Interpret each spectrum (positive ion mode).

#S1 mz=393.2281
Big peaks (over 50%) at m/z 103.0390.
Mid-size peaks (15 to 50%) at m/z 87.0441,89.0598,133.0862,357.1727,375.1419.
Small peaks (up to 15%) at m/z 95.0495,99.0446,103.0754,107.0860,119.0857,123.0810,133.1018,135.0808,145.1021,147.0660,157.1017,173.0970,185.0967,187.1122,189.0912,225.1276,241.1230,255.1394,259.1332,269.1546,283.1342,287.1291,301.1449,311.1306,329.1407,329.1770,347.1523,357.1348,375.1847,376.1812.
Ranked ion formulas (unconfirmed): C22H33O6+ (score 0.15, explains 48%). Small ions: 157.1017 C12H13+, 135.0808 C9H11O+, 133.0862 C6H13O3+, 123.0810 C8H11O+, 119.0857 C9H11+, 107.0860 C8H11+, 103.0754 C5H11O2+, 103.0390 C4H7O3+, 99.0446 C5H7O2+, 95.0495 C6H7O+, 89.0598 C4H9O2+, 87.0441 C4H7O2+. Elutes at 5.3 min.

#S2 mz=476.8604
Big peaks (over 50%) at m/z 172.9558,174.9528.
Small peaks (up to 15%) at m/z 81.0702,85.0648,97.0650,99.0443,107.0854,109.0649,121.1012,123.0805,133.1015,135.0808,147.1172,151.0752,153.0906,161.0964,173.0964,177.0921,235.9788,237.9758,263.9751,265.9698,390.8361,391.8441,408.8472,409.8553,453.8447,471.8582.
Likely inorganic or metal-containing ion. Elutes at 7.6 min.

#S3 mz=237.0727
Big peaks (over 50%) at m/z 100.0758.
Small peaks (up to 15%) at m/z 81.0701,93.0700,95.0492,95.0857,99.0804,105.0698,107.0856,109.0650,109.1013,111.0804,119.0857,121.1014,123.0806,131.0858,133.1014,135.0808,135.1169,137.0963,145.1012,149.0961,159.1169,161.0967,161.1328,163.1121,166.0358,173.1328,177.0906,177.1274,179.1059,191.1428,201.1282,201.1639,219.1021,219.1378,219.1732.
Ranked ion formulas (unconfirmed): C8H17N2O2S2+ (score 0.12, explains 43%). Small ions: 123.0806 C8H11O+, 107.0856 C8H11+, 105.0698 C8H9+. Elutes at 7.0 min.

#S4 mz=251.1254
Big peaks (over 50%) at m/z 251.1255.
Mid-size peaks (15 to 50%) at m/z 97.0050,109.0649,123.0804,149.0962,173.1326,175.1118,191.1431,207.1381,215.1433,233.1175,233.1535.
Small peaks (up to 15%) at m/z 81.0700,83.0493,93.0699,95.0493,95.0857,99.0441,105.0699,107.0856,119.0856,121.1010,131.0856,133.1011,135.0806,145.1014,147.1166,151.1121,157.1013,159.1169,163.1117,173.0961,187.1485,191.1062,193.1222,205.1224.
C12H20NaO4+; most likely C12H20O4 as [M+Na]+. No structure assigned. Elutes at 7.0 min.
Peak assignments: 81.0700 C6H9+; 83.0493 C5H7O+; 93.0699 C7H9+; 95.0493 C6H7O+; 95.0857 C7H11+; 99.0441 C5H7O2+; 105.0699 C8H9+; 107.0856 C8H11+; 109.0649 C7H9O+; 119.0856 C9H11+; 121.1010 C9H13+; 123.0804 C8H11O+; 131.0856 C10H11+; 133.1011 C10H13+; 135.0806 C9H11O+; 145.1014 C11H13+; 147.1166 C11H15+; 149.0962 C10H13O+; 151.1121 C10H15O+; 157.1013 C12H13+; 159.1169 C12H15+; 163.1117 C11H15O+; 173.0961 C12H13O+; 175.1118 C12H15O+; 191.1062 C12H15O2+; 193.1222 C12H17O2+; 251.1255 C12H20NaO4+ precursor

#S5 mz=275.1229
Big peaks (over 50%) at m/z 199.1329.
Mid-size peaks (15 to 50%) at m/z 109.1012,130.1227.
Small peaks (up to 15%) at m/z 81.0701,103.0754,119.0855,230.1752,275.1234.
Small ions: 130.1227 C7H16NO+, 109.1012 C8H13+. Elutes at 8.0 min.

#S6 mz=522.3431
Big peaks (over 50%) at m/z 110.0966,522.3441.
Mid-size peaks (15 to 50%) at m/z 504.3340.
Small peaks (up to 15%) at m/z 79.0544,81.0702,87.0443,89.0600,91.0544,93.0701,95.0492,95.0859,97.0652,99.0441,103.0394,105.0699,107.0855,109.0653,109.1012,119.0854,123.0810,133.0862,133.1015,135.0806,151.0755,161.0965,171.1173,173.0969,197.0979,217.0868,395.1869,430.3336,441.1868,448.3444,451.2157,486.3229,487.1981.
C29H48NO7+; most likely C29H47NO7 as [M+H]+. No structure assigned. Elutes at 6.5 min.
Peak assignments: 79.0544 C6H7+; 81.0702 C6H9+; 87.0443 C4H7O2+; 91.0544 C7H7+; 93.0701 C7H9+; 95.0492 C6H7O+; 95.0859 C7H11+; 97.0652 C6H9O+; 99.0441 C5H7O2+; 103.0394 C4H7O3+; 105.0699 C8H9+; 107.0855 C8H11+; 109.0653 C7H9O+; 109.1012 C8H13+; 110.0966 C7H12N+; 119.0854 C9H11+; 123.0810 C8H11O+; 133.1015 C10H13+; 135.0806 C9H11O+; 151.0755 C9H11O2+; 161.0965 C11H13O+; 171.1173 C13H15+; 173.0969 C12H13O+; 217.0868 C13H13O3+; 486.3229 C29H44NO5+; 522.3441 C29H48NO7+ precursor

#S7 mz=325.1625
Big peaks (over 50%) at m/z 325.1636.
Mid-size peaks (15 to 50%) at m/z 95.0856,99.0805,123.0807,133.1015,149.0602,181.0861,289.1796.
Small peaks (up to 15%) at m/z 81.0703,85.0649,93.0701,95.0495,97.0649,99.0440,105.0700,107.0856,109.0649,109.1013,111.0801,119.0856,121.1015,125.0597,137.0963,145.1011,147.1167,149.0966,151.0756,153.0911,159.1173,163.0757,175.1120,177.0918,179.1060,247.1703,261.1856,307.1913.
Best ion formula, uncertain: C15H26NaO6+. Elutes at 8.2 min.
Peak assignments: 81.0703 C6H9+; 85.0649 C5H9O+; 93.0701 C7H9+; 95.0495 C6H7O+; 95.0856 C7H11+; 97.0649 C6H9O+; 99.0440 C5H7O2+; 99.0805 C6H11O+; 105.0700 C8H9+; 107.0856 C8H11+; 109.0649 C7H9O+; 109.1013 C8H13+; 111.0801 C7H11O+; 119.0856 C9H11+; 121.1015 C9H13+; 123.0807 C8H11O+; 125.0597 C7H9O2+; 133.1015 C10H13+; 137.0963 C9H13O+; 145.1011 C11H13+; 147.1167 C11H15+; 149.0602 C9H9O2+; 149.0966 C10H13O+; 151.0756 C9H11O2+; 153.0911 C9H13O2+; 159.1173 C12H15+; 163.0757 C10H11O2+; 175.1120 C12H15O+; 177.0918 C11H13O2+; 179.1060 C11H15O2+; 181.0861 C10H13O3+; 325.1636 C15H26NaO6+ precursor

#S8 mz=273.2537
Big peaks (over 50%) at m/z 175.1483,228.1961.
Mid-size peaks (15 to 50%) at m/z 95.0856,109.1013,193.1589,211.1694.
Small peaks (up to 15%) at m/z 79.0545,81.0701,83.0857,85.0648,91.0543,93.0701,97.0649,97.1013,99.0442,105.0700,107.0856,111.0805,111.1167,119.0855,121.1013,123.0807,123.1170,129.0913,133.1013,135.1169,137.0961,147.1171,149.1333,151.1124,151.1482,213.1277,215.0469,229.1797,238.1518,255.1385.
Ranked ion formulas (unconfirmed): C15H33N2O2+ (score 0.16, explains 71%). Precursor loses C2H7N to 228.1961. Small ions: 151.1482 C11H19+, 109.1013 C8H13+, 97.1013 C7H13+, 95.0856 C7H11+, 83.0857 C6H11+, 81.0701 C6H9+. Elutes at 8.2 min.

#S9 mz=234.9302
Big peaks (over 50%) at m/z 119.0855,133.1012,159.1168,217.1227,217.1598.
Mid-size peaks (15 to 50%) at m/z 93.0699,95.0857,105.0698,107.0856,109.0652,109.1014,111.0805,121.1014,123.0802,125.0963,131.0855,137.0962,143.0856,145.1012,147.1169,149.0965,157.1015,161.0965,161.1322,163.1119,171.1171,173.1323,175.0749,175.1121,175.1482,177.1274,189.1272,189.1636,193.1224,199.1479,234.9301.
Unassigned. Elutes at 7.6 min.

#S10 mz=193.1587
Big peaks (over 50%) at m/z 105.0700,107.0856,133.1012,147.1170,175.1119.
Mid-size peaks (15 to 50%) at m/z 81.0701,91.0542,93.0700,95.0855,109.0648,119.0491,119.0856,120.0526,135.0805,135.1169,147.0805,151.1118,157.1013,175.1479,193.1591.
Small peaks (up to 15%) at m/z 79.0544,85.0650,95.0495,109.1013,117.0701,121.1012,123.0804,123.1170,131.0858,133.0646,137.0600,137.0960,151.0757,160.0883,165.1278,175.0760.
Composition C13H21O+; not identified further. Elutes at 6.4 min.
Peak assignments: 79.0544 C6H7+; 81.0701 C6H9+; 85.0650 C5H9O+; 91.0542 C7H7+; 93.0700 C7H9+; 95.0495 C6H7O+; 95.0855 C7H11+; 105.0700 C8H9+; 107.0856 C8H11+; 109.0648 C7H9O+; 109.1013 C8H13+; 119.0856 C9H11+; 121.1012 C9H13+; 123.0804 C8H11O+; 123.1170 C9H15+; 131.0858 C10H11+; 133.1012 C10H13+; 135.0805 C9H11O+; 135.1169 C10H15+; 137.0960 C9H13O+; 147.1170 C11H15+; 151.1118 C10H15O+; 165.1278 C11H17O+; 175.1479 C13H19+; 193.1591 C13H21O+ precursor

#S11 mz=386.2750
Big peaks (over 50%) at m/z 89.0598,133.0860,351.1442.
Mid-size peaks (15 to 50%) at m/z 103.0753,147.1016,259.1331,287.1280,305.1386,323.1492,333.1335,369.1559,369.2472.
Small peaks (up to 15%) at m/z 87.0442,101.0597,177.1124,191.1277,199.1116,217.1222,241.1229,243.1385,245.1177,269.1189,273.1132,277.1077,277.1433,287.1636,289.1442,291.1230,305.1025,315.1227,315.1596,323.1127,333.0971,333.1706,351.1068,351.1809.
C17H40NO8+; most likely C17H36O8 as [M+NH4]+. No structure assigned. Some main peaks are unassigned, so the spectrum may be mixed. Elutes at 4.8 min.

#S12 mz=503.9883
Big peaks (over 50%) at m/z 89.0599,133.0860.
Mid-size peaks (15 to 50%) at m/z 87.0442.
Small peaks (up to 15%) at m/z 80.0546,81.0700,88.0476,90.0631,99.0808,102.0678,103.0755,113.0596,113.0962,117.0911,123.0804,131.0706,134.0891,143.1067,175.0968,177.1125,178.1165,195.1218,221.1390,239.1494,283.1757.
Small ions: 133.0860 C6H13O3+, 131.0706 C6H11O3+, 103.0755 C5H11O2+, 99.0808 C6H11O+, 89.0599 C4H9O2+, 87.0442 C4H7O2+. Elutes at 6.3 min.

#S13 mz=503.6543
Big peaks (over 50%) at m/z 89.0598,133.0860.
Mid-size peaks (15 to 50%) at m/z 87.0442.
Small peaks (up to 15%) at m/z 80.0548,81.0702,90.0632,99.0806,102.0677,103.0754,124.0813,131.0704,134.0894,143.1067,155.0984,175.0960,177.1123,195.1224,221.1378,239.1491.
Small ions: 133.0860 C6H13O3+, 99.0806 C6H11O+, 89.0598 C4H9O2+, 87.0442 C4H7O2+. Elutes at 6.3 min.

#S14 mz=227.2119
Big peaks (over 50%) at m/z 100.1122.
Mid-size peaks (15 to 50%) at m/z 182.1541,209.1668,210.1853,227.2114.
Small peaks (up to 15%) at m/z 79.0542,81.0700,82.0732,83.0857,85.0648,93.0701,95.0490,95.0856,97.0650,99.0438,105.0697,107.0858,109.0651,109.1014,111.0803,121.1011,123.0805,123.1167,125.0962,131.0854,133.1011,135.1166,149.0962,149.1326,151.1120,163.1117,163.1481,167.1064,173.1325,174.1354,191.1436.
C13H27N2O+; most likely C13H26N2O as [M+H]+. No structure assigned. Elutes at 7.8 min.
Peak assignments: 81.0700 C6H9+; 83.0857 C6H11+; 93.0701 C7H9+; 95.0856 C7H11+; 100.1122 C6H14N+; 107.0858 C8H11+; 109.0651 C7H9O+; 109.1014 C8H13+; 121.1011 C9H13+; 123.0805 C8H11O+; 125.0962 C8H13O+; 182.1541 C11H20NO+; 210.1853 C13H24NO+; 227.2114 C13H27N2O+ precursor

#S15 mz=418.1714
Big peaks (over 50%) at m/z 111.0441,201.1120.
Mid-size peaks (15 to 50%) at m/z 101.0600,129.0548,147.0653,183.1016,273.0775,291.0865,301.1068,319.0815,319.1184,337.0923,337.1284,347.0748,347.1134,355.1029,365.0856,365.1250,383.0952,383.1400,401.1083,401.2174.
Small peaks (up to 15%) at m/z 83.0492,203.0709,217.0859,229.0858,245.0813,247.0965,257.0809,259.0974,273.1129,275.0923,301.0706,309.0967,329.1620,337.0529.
Best ion formula, uncertain: C18H28NO10+. Elutes at 2.2 min.
Peak assignments: 83.0492 C5H7O+; 101.0600 C5H9O2+; 111.0441 C6H7O2+; 129.0548 C6H9O3+; 147.0653 C6H11O4+; 183.1016 C10H15O3+; 201.1120 C10H17O4+; 203.0709 C12H11O3+; 217.0859 C13H13O3+; 229.0858 C14H13O3+; 257.0809 C15H13O4+; 259.0974 C15H15O4+; 273.1129 C16H17O4+; 275.0923 C15H15O5+; 291.0865 C15H15O6+; 301.0706 C16H13O6+; 301.1068 C17H17O5+; 309.0967 C15H17O7+; 319.0815 C16H15O7+; 319.1184 C17H19O6+; 337.0923 C16H17O8+; 337.1284 C17H21O7+; 347.1134 C18H19O7+; 355.1029 C16H19O9+

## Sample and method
Source given for the study: environmental samples
MS platform: Q Exactive
Study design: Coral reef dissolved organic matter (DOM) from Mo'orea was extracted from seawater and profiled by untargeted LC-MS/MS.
Setting: coral reef, Mo'orea
Method: Q Exactive LC-MS/MS, PPL extract
Material: seawater DOM (PPL extract)
Data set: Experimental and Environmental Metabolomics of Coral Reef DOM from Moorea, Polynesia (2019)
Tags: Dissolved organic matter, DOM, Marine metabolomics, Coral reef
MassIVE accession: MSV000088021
